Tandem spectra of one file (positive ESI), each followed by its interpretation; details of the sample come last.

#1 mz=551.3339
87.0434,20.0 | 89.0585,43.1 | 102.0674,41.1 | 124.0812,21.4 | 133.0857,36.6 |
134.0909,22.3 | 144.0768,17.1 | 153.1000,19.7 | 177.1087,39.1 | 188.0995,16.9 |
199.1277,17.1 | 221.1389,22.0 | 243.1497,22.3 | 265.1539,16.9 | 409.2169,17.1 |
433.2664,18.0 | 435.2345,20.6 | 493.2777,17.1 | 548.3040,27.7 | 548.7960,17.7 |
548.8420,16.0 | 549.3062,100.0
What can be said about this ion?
Fragments with one fitting formula: 133.0857 C6H13O3+, 87.0434 C4H7O2+. Possible markers: 133.0857 (polyethylene glycol unit). RT = 237 s

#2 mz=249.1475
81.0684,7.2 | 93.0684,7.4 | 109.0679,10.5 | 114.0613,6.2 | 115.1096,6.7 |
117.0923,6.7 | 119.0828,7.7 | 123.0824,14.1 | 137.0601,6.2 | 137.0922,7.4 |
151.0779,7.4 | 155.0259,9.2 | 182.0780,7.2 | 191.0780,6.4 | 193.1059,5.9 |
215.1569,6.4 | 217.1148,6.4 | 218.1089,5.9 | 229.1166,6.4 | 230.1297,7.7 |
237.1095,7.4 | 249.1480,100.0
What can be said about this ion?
Best ion formula, uncertain: C15H21O3+. This scan alone may not settle the call. RT = 255 s

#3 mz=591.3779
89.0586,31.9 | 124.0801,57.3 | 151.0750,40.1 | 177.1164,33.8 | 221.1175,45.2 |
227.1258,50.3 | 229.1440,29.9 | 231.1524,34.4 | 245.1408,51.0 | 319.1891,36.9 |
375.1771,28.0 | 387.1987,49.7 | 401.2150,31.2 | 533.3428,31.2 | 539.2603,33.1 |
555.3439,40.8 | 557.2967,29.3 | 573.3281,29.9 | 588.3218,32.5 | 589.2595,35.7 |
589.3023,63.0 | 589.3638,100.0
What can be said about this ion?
Unknown. RT = 283 s

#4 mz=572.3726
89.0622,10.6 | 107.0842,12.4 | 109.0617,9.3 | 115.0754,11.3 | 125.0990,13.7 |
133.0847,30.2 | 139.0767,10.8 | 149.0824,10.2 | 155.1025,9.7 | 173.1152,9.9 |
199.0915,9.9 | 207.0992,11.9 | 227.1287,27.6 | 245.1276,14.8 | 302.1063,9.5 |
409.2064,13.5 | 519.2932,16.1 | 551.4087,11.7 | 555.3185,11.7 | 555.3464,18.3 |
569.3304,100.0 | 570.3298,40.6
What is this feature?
Neutral losses: NH3 to 555.3464. Fragments with one fitting formula: 115.0754 C6H11O2+. RT = 295 s

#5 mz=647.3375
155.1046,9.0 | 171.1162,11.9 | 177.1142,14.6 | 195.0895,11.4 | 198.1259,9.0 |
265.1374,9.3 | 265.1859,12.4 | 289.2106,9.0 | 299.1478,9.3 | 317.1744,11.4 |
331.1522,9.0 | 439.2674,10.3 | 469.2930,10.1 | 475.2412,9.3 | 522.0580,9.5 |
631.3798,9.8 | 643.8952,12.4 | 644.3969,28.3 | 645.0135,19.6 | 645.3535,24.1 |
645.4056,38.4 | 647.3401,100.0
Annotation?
Fragments with one fitting formula: 171.1162 C13H15+. RT = 347 s

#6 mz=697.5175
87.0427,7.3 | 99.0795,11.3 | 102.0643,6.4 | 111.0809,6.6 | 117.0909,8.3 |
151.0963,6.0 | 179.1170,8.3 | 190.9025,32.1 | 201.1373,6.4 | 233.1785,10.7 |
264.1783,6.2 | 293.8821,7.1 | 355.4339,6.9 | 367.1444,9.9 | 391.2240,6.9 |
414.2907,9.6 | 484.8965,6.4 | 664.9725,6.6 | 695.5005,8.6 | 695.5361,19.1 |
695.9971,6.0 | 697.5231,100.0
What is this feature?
Fragments with one fitting formula: 117.0909 C6H13O2+, 111.0809 C7H11O+. RT = 559 s
